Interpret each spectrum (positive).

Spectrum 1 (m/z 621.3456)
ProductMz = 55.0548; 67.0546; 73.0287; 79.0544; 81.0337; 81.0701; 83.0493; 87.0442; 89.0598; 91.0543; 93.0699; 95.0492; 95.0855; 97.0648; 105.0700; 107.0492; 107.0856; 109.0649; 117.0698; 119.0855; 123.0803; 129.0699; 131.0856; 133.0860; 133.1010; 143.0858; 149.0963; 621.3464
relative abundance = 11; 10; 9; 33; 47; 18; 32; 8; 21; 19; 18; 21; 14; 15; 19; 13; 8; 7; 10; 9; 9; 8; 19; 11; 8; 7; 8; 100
annotation = C4H7+; C5H7+; C3H5O2+; C6H7+; C5H5O+; C6H9+; C5H7O+; C4H7O2+; C4H9O2+; C7H7+; C7H9+; C6H7O+; C7H11+; C6H9O+; C8H9+; C7H7O+; C8H11+; C7H9O+; C9H9+; C9H11+; C8H11O+; C10H9+; C10H11+; -; -; C11H11+; C10H13O+; C28H54NaO13+ (precursor)
-> C28H54NaO13+; most likely C28H54O13 as [M+Na]+. No structure assigned. This ion alone may not settle the call. Confidence 0.73. It comes off at 4.3 min.

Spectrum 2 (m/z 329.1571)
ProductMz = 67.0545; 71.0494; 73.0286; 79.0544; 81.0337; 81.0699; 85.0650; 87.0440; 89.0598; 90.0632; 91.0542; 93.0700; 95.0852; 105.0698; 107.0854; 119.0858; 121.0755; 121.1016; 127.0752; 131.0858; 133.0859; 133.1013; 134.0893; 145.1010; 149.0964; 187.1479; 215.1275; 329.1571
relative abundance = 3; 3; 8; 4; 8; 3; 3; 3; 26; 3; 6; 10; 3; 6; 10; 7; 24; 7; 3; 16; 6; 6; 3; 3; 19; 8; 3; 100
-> Fragments with one fitting formula: 149.0964 C10H13O+, 145.1010 C11H13+, 131.0858 C10H11+, 127.0752 C7H11O2+, 121.1016 C9H13+, 121.0755 C7H9N2+, 119.0858 C9H11+, 107.0854 C8H11+, 105.0698 C8H9+, 95.0852 C7H11+, 93.0700 C7H9+, 91.0542 C7H7+, 89.0598 C4H9O2+, 87.0440 C4H7O2+, 85.0650 C5H9O+, 81.0699 C6H9+, 81.0337 C5H5O+, 79.0544 C6H7+, 73.0286 C3H5O2+, 71.0494 C4H7O+, 67.0545 C5H7+. Often a marker: 91.0542 (benzyl or tropylium), 89.0598 (polyethylene glycol unit); isomers are possible. It comes off at 4.3 min.

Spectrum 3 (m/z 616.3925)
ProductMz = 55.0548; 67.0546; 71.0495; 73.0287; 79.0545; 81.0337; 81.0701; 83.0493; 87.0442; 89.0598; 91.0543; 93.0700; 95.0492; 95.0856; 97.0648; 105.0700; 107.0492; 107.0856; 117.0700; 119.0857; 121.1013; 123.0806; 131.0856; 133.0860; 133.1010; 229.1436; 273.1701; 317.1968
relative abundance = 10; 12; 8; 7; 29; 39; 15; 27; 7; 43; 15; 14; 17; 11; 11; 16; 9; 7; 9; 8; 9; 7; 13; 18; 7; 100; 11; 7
annotation = C4H7+; C5H7+; C4H7O+; C3H5O2+; C6H7+; C5H5O+; C6H9+; C5H7O+; C4H7O2+; C4H9O2+; C7H7+; C7H9+; C6H7O+; C7H11+; C6H9O+; C8H9+; C7H7O+; C8H11+; C9H9+; C9H11+; C9H13+; C8H11O+; C10H11+; -; -; C12H21O4+; C14H25O5+; C16H29O6+
-> C28H58NO13+; most likely C28H54O13 as [M+NH4]+. No structure assigned. Confidence 0.79. It comes off at 4.3 min.

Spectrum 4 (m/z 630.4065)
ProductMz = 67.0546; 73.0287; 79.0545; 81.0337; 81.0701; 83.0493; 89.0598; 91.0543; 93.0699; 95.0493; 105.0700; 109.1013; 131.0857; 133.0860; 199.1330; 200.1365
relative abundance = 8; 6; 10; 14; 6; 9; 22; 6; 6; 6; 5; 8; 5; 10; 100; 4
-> Fragments with one fitting formula: 131.0857 C10H11+, 109.1013 C8H13+, 95.0493 C6H7O+, 93.0699 C7H9+, 91.0543 C7H7+, 89.0598 C4H9O2+, 83.0493 C5H7O+, 81.0701 C6H9+, 81.0337 C5H5O+, 79.0545 C6H7+, 73.0287 C3H5O2+, 67.0546 C5H7+. Often a marker: 89.0598 (polyethylene glycol unit); isomers are possible. It comes off at 4.3 min.

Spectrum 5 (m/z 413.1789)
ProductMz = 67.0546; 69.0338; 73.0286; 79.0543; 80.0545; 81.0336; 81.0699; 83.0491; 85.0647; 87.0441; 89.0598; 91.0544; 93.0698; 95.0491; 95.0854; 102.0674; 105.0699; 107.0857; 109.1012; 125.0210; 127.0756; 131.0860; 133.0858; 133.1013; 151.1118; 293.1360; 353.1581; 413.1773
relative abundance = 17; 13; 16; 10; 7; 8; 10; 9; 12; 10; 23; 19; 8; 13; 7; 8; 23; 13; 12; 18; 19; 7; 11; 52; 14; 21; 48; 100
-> Neutral losses: C2H4O2 to 353.1581. Fragments with one fitting formula: 151.1118 C10H15O+, 131.0860 C10H11+, 127.0756 C7H11O2+, 109.1012 C8H13+, 107.0857 C8H11+, 105.0699 C8H9+, 95.0854 C7H11+, 95.0491 C6H7O+, 93.0698 C7H9+, 91.0544 C7H7+, 89.0598 C4H9O2+, 87.0441 C4H7O2+, 85.0647 C5H9O+, 83.0491 C5H7O+, 81.0699 C6H9+, 81.0336 C5H5O+, 79.0543 C6H7+, 73.0286 C3H5O2+, 69.0338 C4H5O+, 67.0546 C5H7+. Often a marker: 91.0544 (benzyl or tropylium), 89.0598 (polyethylene glycol unit); isomers are possible. Candidate ion formulas, none certain: C18H30NaO9+ (100% of fragment height). It comes off at 4.4 min.

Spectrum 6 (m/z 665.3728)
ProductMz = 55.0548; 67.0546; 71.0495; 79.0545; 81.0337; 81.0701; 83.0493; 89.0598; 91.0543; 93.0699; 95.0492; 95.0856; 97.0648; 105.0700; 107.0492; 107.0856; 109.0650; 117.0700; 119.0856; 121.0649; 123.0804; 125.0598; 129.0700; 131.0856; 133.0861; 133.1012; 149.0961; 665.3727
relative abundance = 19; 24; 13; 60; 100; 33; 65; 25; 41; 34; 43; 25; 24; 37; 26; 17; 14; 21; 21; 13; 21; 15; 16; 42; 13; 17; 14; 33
annotation = C4H7+; C5H7+; C4H7O+; C6H7+; C5H5O+; C6H9+; C5H7O+; C4H9O2+; C7H7+; C7H9+; C6H7O+; C7H11+; C6H9O+; C8H9+; C7H7O+; C8H11+; C7H9O+; C9H9+; C9H11+; C8H9O+; C8H11O+; C7H9O2+; C10H9+; C10H11+; -; -; C10H13O+; C30H58NaO14+ (precursor)
-> C30H58NaO14+; most likely C30H58O14 as [M+Na]+. No structure assigned. This ion alone may not settle the call. Confidence 0.79. It comes off at 4.4 min.

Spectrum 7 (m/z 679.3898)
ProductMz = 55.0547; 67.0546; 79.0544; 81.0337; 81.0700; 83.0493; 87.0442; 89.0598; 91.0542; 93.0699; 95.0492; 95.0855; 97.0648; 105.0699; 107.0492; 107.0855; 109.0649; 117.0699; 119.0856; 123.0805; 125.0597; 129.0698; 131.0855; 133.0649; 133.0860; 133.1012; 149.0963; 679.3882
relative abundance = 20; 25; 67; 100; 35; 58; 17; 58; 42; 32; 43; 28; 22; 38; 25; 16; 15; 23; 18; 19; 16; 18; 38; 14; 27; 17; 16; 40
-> Candidate ion formulas, none certain: C33H59O14+ (100% of fragment height). Top candidate: [M+H]+ of C33H58O14. Assuming C33H59O14+: fragments: 149.0963 C10H13O+, 133.0649 C9H9O+, 131.0855 C10H11+, 129.0698 C10H9+, 125.0597 C7H9O2+, 123.0805 C8H11O+, 119.0856 C9H11+, 117.0699 C9H9+, 109.0649 C7H9O+, 107.0855 C8H11+, 107.0492 C7H7O+, 105.0699 C8H9+, 97.0648 C6H9O+, 95.0855 C7H11+, 95.0492 C6H7O+, 93.0699 C7H9+, 91.0542 C7H7+, 89.0598 C4H9O2+, 87.0442 C4H7O2+, 83.0493 C5H7O+, 81.0700 C6H9+, 81.0337 C5H5O+, 79.0544 C6H7+, 67.0546 C5H7+, 55.0547 C4H7+. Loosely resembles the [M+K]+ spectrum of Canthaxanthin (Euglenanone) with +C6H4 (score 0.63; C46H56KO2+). It comes off at 4.4 min.

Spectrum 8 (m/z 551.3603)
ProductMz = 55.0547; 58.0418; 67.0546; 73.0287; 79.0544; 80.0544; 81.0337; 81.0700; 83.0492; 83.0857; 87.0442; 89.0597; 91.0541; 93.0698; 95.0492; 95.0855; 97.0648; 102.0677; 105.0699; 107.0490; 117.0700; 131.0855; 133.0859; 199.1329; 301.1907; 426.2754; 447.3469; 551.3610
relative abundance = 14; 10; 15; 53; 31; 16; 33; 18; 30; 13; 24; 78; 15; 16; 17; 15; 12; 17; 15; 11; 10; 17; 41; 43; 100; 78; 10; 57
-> Fragments with one fitting formula: 131.0855 C10H11+, 117.0700 C9H9+, 107.0490 C7H7O+, 105.0699 C8H9+, 97.0648 C6H9O+, 95.0855 C7H11+, 95.0492 C6H7O+, 93.0698 C7H9+, 91.0541 C7H7+, 89.0597 C4H9O2+, 87.0442 C4H7O2+, 83.0857 C6H11+, 83.0492 C5H7O+, 81.0700 C6H9+, 81.0337 C5H5O+, 79.0544 C6H7+, 73.0287 C3H5O2+, 67.0546 C5H7+, 55.0547 C4H7+. Often a marker: 89.0597 (polyethylene glycol unit); isomers are possible. It comes off at 4.4 min.

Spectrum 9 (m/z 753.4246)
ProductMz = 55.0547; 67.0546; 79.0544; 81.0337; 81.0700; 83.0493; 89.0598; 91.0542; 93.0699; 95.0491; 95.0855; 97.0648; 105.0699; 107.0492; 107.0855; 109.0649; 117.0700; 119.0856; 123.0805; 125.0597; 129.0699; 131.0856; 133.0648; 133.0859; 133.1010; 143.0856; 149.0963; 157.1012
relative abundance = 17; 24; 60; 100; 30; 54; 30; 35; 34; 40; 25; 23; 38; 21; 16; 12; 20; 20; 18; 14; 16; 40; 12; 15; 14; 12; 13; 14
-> Fragments with one fitting formula: 157.1012 C12H13+, 149.0963 C10H13O+, 143.0856 C11H11+, 131.0856 C10H11+, 129.0699 C10H9+, 125.0597 C7H9O2+, 123.0805 C8H11O+, 119.0856 C9H11+, 117.0700 C9H9+, 109.0649 C7H9O+, 107.0855 C8H11+, 107.0492 C7H7O+, 105.0699 C8H9+, 97.0648 C6H9O+, 95.0855 C7H11+, 95.0491 C6H7O+, 93.0699 C7H9+, 91.0542 C7H7+, 89.0598 C4H9O2+, 83.0493 C5H7O+, 81.0700 C6H9+, 81.0337 C5H5O+, 79.0544 C6H7+, 67.0546 C5H7+, 55.0547 C4H7+. Often a marker: 91.0542 (benzyl or tropylium), 89.0598 (polyethylene glycol unit); isomers are possible. Candidate ion formulas, none certain: C36H65O16+ (100% of fragment height). It comes off at 4.4 min.

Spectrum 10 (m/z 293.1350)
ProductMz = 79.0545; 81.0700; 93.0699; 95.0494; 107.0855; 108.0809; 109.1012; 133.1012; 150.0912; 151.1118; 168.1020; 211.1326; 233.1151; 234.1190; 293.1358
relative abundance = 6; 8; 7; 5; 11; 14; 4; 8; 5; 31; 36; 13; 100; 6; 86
annotation = C6H7+; C6H9+; C7H9+; C6H7O+; C8H11+; -; C8H13+; -; -; C10H15O+; -; C12H19O3+; C12H18NaO3+; -; C14H22NaO5+ (precursor)
-> Ion formula probably C14H22NaO5+. Confidence 0.69. It comes off at 4.4 min.

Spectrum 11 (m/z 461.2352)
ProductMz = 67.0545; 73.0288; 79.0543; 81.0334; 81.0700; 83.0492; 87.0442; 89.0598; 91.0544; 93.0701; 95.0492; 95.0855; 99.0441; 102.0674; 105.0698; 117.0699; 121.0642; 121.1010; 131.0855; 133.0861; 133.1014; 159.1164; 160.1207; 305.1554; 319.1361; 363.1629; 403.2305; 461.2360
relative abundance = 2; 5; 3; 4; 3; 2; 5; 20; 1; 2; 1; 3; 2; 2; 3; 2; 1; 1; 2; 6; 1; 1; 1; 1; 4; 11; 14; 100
annotation = C5H7+; C3H5O2+; C6H7+; C5H5O+; C6H9+; C5H7O+; C4H7O2+; C4H9O2+; C7H7+; C7H9+; C6H7O+; C7H11+; C5H7O2+; -; C8H9+; C9H9+; C8H9O+; C9H13+; C10H11+; -; -; C12H15+; -; -; C12H24NaO8+; C14H28NaO9+; C18H36NaO8+; C20H38NaO10+ (precursor)
-> Ion formula probably C20H38NaO10+. Confidence 0.79. It comes off at 4.5 min.
Candidates for C20H38O10 [M+Na]+, with the chance of each: CCCCCC(=O)OCCOCCOCCOCCOCCOCCOCC(=O)O 0.18 | other 0.82

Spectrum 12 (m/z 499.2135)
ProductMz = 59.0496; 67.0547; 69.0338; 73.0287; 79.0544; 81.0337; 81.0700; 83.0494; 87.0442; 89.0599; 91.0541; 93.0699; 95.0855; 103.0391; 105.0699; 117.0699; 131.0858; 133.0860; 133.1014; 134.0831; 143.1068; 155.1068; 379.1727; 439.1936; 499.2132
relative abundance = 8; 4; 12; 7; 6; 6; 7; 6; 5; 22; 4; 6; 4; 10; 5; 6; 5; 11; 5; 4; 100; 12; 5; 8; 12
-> Fragments with one fitting formula: 155.1068 C9H15O2+, 143.1068 C8H15O2+, 131.0858 C10H11+, 117.0699 C9H9+, 103.0391 C4H7O3+, 93.0699 C7H9+, 89.0599 C4H9O2+, 87.0442 C4H7O2+, 83.0494 C5H7O+, 81.0700 C6H9+, 81.0337 C5H5O+, 79.0544 C6H7+, 73.0287 C3H5O2+, 69.0338 C4H5O+, 59.0496 C3H7O+. Often a marker: 89.0599 (polyethylene glycol unit); isomers are possible. Candidate ion formulas, none certain: C19H35N2O13+ (100% of fragment height). It comes off at 4.5 min.

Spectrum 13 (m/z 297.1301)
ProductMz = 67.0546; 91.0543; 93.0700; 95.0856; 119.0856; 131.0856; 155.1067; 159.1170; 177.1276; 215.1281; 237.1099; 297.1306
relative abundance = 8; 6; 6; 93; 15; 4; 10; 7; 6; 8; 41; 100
annotation = C5H7+; C7H7+; C7H9+; C7H11+; C9H11+; C10H11+; C9H15O2+; C12H15+; C12H17O+; C11H19O4+; C11H18NaO4+; C13H22NaO6+ (precursor)
-> C13H22NaO6+; most likely C13H22O6 as [M+Na]+. No structure assigned. Confidence 0.85. It comes off at 4.6 min.
Candidates for C13H22O6 [M+Na]+, with the chance of each: (3,5-diacetyloxy-2,4-dimethylpentyl) acetate, CC(=O)OCC(C)C(OC(C)=O)C(C)COC(C)=O 0.05 | 2,2-bis(acetyloxymethyl)pentyl acetate, CCCC(COC(C)=O)(COC(C)=O)COC(C)=O 0.05 | 4,7-diacetyloxyheptyl acetate, CC(=O)OCCCC(CCCOC(C)=O)OC(C)=O 0.04 | other 0.86

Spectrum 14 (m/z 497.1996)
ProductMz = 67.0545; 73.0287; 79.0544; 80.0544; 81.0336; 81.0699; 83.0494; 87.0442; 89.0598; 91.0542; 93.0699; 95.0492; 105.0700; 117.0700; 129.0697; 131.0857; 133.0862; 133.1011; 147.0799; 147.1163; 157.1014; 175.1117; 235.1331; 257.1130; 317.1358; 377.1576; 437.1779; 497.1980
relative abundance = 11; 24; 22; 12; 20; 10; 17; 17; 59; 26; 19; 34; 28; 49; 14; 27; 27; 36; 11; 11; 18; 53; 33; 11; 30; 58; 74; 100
annotation = C5H7+; C3H5O2+; C6H7+; -; C5H5O+; C6H9+; C5H7O+; C4H7O2+; C4H9O2+; C7H7+; C7H9+; C6H7O+; C8H9+; C9H9+; C10H9+; C10H11+; -; -; C10H11O+; C11H15+; C12H13+; C12H15O+; C14H19O3+; -; C16H22NaO5+; C18H26NaO7+; C20H30NaO9+; C22H34NaO11+ (precursor)
-> Ion formula probably C22H34NaO11+. Confidence 0.56. It comes off at 4.6 min.

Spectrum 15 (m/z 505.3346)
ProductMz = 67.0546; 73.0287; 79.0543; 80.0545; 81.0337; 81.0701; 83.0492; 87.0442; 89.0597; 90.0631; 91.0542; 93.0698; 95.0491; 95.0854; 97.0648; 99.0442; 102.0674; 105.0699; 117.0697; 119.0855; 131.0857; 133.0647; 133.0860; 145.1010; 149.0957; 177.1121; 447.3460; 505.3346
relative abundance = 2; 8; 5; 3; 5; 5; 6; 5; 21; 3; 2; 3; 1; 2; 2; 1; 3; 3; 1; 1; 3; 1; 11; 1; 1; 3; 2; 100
annotation = C5H7+; C3H5O2+; C6H7+; -; C5H5O+; C6H9+; C5H7O+; C4H7O2+; C4H9O2+; -; C7H7+; C7H9+; C6H7O+; C7H11+; C6H9O+; C5H7O2+; -; C8H9+; C9H9+; C9H11+; C10H11+; C9H9O+; -; C11H13+; C10H13O+; -; -; C24H50NaO9+ (precursor)
-> Ion formula probably C24H50NaO9+. This ion alone may not settle the call. Confidence 0.74. It comes off at 4.6 min.

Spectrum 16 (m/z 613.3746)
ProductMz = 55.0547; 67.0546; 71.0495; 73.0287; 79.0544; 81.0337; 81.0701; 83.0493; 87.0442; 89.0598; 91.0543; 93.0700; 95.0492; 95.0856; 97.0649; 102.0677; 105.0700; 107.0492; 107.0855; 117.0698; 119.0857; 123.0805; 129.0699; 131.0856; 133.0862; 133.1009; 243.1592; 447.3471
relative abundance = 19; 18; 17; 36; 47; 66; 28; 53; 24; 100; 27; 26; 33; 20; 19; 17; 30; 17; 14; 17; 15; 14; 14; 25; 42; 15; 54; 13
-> Fragments with one fitting formula: 131.0856 C10H11+, 129.0699 C10H9+, 123.0805 C8H11O+, 119.0857 C9H11+, 117.0698 C9H9+, 107.0855 C8H11+, 107.0492 C7H7O+, 105.0700 C8H9+, 97.0649 C6H9O+, 95.0856 C7H11+, 95.0492 C6H7O+, 93.0700 C7H9+, 91.0543 C7H7+, 89.0598 C4H9O2+, 87.0442 C4H7O2+, 83.0493 C5H7O+, 81.0701 C6H9+, 81.0337 C5H5O+, 79.0544 C6H7+, 73.0287 C3H5O2+, 71.0495 C4H7O+, 67.0546 C5H7+, 55.0547 C4H7+. Often a marker: 91.0543 (benzyl or tropylium), 89.0598 (polyethylene glycol unit); isomers are possible. Candidate ion formulas, none certain: C36H53O8+ (100% of fragment height). It comes off at 4.6 min.

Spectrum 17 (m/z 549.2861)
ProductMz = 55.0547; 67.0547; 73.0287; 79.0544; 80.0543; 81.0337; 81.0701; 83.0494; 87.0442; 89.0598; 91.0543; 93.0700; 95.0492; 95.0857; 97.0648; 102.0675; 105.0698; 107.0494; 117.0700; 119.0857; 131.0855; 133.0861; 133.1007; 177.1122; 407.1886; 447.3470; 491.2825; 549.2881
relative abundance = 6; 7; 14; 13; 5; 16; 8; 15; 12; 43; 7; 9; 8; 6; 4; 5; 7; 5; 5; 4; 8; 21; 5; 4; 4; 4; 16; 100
annotation = C4H7+; C5H7+; C3H5O2+; C6H7+; -; C5H5O+; C6H9+; C5H7O+; C4H7O2+; C4H9O2+; C7H7+; C7H9+; C6H7O+; C7H11+; C6H9O+; -; C8H9+; C7H7O+; C9H9+; C9H11+; C10H11+; -; -; -; C16H32NaO10+; -; C22H44NaO10+; C24H46NaO12+ (precursor)
-> C24H46NaO12+; most likely C24H46O12 as [M+Na]+. No structure assigned. This ion alone may not settle the call. Confidence 0.72. It comes off at 4.6 min.

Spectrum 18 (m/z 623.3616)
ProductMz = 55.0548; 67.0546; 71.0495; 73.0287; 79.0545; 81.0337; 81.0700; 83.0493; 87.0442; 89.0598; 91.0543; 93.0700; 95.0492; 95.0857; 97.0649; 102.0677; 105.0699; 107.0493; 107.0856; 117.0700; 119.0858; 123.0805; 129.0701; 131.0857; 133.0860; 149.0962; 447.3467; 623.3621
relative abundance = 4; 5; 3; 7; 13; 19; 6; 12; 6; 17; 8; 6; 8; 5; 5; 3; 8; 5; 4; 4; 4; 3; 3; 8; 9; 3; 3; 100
annotation = C4H7+; C5H7+; C4H7O+; C3H5O2+; C6H7+; C5H5O+; C6H9+; C5H7O+; C4H7O2+; C4H9O2+; C7H7+; C7H9+; C6H7O+; C7H11+; C6H9O+; -; C8H9+; C7H7O+; C8H11+; C9H9+; C9H11+; C8H11O+; C10H9+; C10H11+; -; C10H13O+; -; C28H56NaO13+ (precursor)
-> C28H56NaO13+; most likely C28H56O13 as [M+Na]+. No structure assigned. This ion alone may not settle the call. Confidence 0.73. It comes off at 4.6 min.

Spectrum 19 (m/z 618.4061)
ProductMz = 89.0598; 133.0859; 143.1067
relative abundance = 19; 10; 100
annotation = C4H9O2+ from *CCOCCO; -; C8H15O2+ from *CCOC(=O)CCCCC
-> Likely CCCCCC(=O)OCCOCCOCCOCCOCCOCCOCCOCCOCCOCCOCCO (C28H56O13, [M+NH4]+). Confidence 0.72. It comes off at 4.6 min.
Candidates for C28H56O13 [M+NH4]+, with the chance of each: CCCCCC(=O)OCCOCCOCCOCCOCCOCCOCCOCCOCCOCCOCCO 0.72 | CCC(C)(C)C(=O)OCCOCCOCCOCCOCCOCCOCCOCCOCCOCCOCCO 0.03 | other 0.25

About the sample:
Source: Homo sapiens
Mass spectrometer: Q Exactive
Sample metadata: extract: 90% methanol; method: C18 RP-UHPLC Q Exactive positive; swab type: S1; material: feces
Dataset: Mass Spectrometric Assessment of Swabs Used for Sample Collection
